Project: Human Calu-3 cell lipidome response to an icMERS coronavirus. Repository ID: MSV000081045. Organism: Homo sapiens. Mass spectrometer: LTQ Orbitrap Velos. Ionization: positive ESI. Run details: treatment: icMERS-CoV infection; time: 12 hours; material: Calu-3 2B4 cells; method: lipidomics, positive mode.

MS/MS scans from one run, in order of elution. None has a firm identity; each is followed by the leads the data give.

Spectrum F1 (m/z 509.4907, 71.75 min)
95.0854|100 [C7H11+]
97.1011|34 [C7H13+]
109.1012|65 [C8H13+]
111.1169|21 [C8H15+]
116.9669|7
123.1170|30 [C9H15+]
137.1327|20 [C10H17+]
151.1486|5 [C11H19+]
211.2059|28 [C14H27O+]
229.2164|15 [C14H29O2+]
256.9492|14
269.2470|27 [C17H33O2+]
273.9763|28
274.9600|6
315.0045|6
348.8744|55
366.8838|40
450.9791|46
-> Ion formula probably C33H65O3+. This scan alone may not settle the call.

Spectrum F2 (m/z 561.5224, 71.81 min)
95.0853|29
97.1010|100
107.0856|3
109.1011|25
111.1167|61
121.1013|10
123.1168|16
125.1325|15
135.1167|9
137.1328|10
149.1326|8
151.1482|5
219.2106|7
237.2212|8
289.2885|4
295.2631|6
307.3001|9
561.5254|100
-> Tentative formulas, best first: C37H69O3+, score 0.89. Assuming C37H69O3+: fragments: 307.3001 C21H39O+, 295.2631 C19H35O2+, 237.2212 C16H29O+, 219.2106 C16H27+, 151.1482 C11H19+, 149.1326 C11H17+, 137.1328 C10H17+, 135.1167 C10H15+, 125.1325 C9H17+, 123.1168 C9H15+, 121.1013 C9H13+, 111.1167 C8H15+, 109.1011 C8H13+, 97.1010 C7H13+, 95.0853 C7H11+. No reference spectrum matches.

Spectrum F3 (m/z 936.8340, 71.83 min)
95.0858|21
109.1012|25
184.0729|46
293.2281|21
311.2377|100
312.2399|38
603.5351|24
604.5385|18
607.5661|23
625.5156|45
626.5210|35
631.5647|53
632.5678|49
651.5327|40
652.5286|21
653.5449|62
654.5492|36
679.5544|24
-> By mass alone: 109.1012 C8H13+, 95.0858 C7H11+. No confident formula. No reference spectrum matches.

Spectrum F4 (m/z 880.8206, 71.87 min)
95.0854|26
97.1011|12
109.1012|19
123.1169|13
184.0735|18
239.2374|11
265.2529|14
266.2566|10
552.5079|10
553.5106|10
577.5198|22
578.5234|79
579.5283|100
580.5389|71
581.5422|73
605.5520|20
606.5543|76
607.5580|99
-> Ion formula probably C55H108NO6+. The selected precursor is its M+2 isotope peak.

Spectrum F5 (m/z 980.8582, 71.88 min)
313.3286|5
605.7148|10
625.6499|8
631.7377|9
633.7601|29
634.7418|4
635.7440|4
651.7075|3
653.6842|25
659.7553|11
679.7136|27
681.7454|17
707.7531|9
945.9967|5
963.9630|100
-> Ion formula probably C63H114NO6+.

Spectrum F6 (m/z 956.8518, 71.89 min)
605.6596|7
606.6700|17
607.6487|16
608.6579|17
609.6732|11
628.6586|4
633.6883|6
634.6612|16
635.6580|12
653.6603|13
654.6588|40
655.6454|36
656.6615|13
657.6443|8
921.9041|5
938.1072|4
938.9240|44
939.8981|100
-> Ion formula probably C61H112NO6+. The selected precursor is its M+2 isotope peak.

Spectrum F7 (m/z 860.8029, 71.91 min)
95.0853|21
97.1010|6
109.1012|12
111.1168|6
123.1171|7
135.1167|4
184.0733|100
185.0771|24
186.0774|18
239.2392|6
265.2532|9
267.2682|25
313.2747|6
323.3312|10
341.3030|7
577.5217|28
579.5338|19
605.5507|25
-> By mass alone: 123.1171 C9H15+, 111.1168 C8H15+, 109.1012 C8H13+, 97.1010 C7H13+, 95.0853 C7H11+. No confident formula. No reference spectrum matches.

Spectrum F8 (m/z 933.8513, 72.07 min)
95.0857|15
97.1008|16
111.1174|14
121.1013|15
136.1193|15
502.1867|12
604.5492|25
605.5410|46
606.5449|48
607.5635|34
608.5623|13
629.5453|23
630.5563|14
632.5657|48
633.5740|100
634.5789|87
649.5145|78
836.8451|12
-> By mass alone: 121.1013 C9H13+, 111.1174 C8H15+, 97.1008 C7H13+, 95.0857 C7H11+. No confident formula. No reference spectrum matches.
